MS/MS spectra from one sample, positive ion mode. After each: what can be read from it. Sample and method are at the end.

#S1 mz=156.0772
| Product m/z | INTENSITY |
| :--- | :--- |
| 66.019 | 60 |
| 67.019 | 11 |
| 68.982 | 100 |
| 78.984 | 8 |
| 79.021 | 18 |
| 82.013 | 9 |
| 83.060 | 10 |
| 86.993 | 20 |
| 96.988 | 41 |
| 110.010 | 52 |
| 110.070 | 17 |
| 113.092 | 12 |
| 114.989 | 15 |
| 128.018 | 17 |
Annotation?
Composition C6H10N3O2+; not identified further. This scan alone may not settle the call. Much of the strong signal is not assigned to this ion. Elutes at 63 s.

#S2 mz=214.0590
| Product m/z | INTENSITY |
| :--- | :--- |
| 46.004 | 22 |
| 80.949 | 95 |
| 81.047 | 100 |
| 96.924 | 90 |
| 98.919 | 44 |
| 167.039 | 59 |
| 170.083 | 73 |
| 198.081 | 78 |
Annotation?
Composition C6H13KN3O3+; not identified further. Another ion of the same compound would help confirm this. Elutes at 71 s.

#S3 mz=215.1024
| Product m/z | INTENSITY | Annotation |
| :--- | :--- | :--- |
| 69.069 | 21 |  |
| 70.065 | 100 | C4H8N+ |
| 71.048 | 52 |  |
| 73.029 | 52 | C3H5O2+ |
| 74.006 | 96 |  |
| 84.044 | 54 | C4H6NO+ |
| 84.081 | 39 | C5H10N+ |
| 101.027 | 28 |  |
| 115.087 | 71 | C5H11N2O+ |
| 130.049 | 33 | C5H8NO3+ (C4H7NO lost) |
| 142.032 | 23 |  |
| 152.071 | 36 | C8H10NO2+ (CH5NO2 lost) |
| 197.092 | 21 | C9H13N2O3+ (H2O lost) |
| 199.075 | 22 |  |
What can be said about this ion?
Likely formula C9H14N2O4 ([M+H]+, ion C9H15N2O4+). Elutes at 76 s.
Candidates, with the chance of each: N2-Succinyl-ornithine, NCCCC(NC(=O)CCC(=O)O)C(=O)O as [M+H-H2O]+ 14% | 4-(2-carbamoylpyrrolidin-1-yl)-4-oxobutanoic acid, NC(=O)C1CCCN1C(=O)CCC(=O)O as [M+H]+ 4% | something else 82%

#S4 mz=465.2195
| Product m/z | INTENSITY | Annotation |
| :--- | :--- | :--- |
| 55.017 | 3 |  |
| 70.065 | 49 | C4H8N+ |
| 71.049 | 3 |  |
| 73.028 | 7 | C3H5O2+ |
| 101.024 | 12 | C4H5O3+ |
| 115.087 | 23 | C5H11N2O+ |
| 116.071 | 5 | C5H10NO2+ |
| 152.071 | 4 |  |
| 197.092 | 20 | C9H13N2O3+ |
| 198.077 | 3 |  |
| 215.103 | 11 | C9H15N2O4+ |
| 216.087 | 5 | C9H14NO5+ |
| 233.113 | 100 | C9H17N2O5+ |
| 234.117 | 11 |  |
Best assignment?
[2M+H]+ of C9H16N2O5; best candidate, uncertain: N2-Succinyl-ornithine, NCCCC(NC(=O)CCC(=O)O)C(=O)O. Another ion of the same compound would help confirm this. Elutes at 78 s.

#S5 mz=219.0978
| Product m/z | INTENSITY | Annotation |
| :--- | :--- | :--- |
| 56.049 | 11 | C3H6N+ |
| 70.064 | 14 |  |
| 72.080 | 5 | C4H10N+ |
| 84.044 | 71 | C4H6NO+ |
| 84.080 | 37 | C5H10N+ |
| 102.055 | 33 | C4H8NO2+ |
| 110.073 | 5 |  |
| 116.071 | 9 | C5H10NO2+ |
| 129.102 | 9 | C6H13N2O+ (C2H2O4 lost) |
| 130.050 | 44 | C5H8NO3+ (C3H7NO2 lost) |
| 148.061 | 100 | C5H10NO4+ (C3H5NO lost) |
| 175.119 | 12 |  |
| 176.120 | 7 |  |
| 201.091 | 5 |  |
Which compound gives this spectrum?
Tentatively Alanine glutamate, CC(N)C(=O)NC(CCC(=O)O)C(=O)O or a related isomer (C8H14N2O5, [M+H]+). Elutes at 82 s.
Candidates for C8H14N2O5 [M+H]+, with the chance of each: Alanine glutamate, CC(N)C(=O)NC(CCC(=O)O)C(=O)O 70% | something else 30%

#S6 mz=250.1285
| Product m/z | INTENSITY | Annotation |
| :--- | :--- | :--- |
| 55.054 | 8 | C4H7+ |
| 59.036 | 9 |  |
| 70.064 | 14 |  |
| 72.082 | 14 | C4H10N+ |
| 84.080 | 28 | C5H10N+ |
| 87.031 | 18 |  |
| 131.057 | 24 |  |
| 150.058 | 11 |  |
| 168.102 | 22 | C9H14NO2+ (CH6O4 lost) |
| 186.113 | 100 | C9H16NO3+ (CH2O2 + H2O lost) |
| 204.124 | 26 | C9H18NO4+ (CH2O2 lost) |
| 205.112 | 10 |  |
| 214.110 | 42 |  |
| 232.120 | 15 |  |
Best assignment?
Likely formula C10H19NO6 ([M+H]+, ion C10H20NO6+). Elutes at 95 s.
Candidates for C10H19NO6 [M+H]+, with the chance of each: CC(C)C(NCC(=O)C(O)C(O)CO)C(=O)O 9% | CC(C)C(NCC1(O)OCC(O)C1O)C(=O)O (in silico) 6% | something else 85%

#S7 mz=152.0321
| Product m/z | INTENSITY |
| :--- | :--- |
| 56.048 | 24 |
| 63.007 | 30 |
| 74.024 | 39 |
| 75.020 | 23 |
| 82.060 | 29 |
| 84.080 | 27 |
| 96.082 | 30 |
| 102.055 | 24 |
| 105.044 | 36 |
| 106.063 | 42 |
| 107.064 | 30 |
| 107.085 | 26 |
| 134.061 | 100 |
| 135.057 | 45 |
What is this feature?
Composition C5H7NNaO3+; not identified further. Another ion of the same compound would help confirm this. Much of the strong signal is not assigned to this ion. Elutes at 108 s.

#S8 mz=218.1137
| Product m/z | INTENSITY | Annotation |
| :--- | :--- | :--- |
| 55.054 | 12 | C4H7+ |
| 57.032 | 9 |  |
| 60.043 | 9 |  |
| 70.065 | 100 | C4H8N+ |
| 72.080 | 13 | C4H10N+ |
| 74.061 | 35 | C3H8NO+ |
| 87.100 | 8 |  |
| 101.072 | 7 | C4H9N2O+ |
| 113.072 | 25 |  |
| 114.055 | 28 | C5H8NO2+ |
| 115.058 | 7 |  |
| 118.090 | 9 |  |
| 155.081 | 17 | C7H11N2O2+ (CH5NO2 lost) |
| 159.074 | 36 |  |
What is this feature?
[M+H]+ of C8H15N3O4; best candidate, uncertain: Acetylcitrulline, CC(=O)NC(CCCNC(N)=O)C(=O)O. Elutes at 120 s.
Candidates for C8H15N3O4 [M+H]+, with the chance of each: Acetylcitrulline, CC(=O)NC(CCCNC(N)=O)C(=O)O 58% | something else 42%

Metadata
Organism: Pseudomonas aeruginosa
Acquired on: timsTOF Pro
This injection: medium: LB medium; extract: methanol; material: bacterial cell pellet; method: reversed-phase C18 LC-MS, ESI positive, timsTOF Pro; time: grown to OD600 about 2; strain: isolate ESP027
Study: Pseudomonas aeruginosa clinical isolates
Tags: Pseudomonas aeruginosa
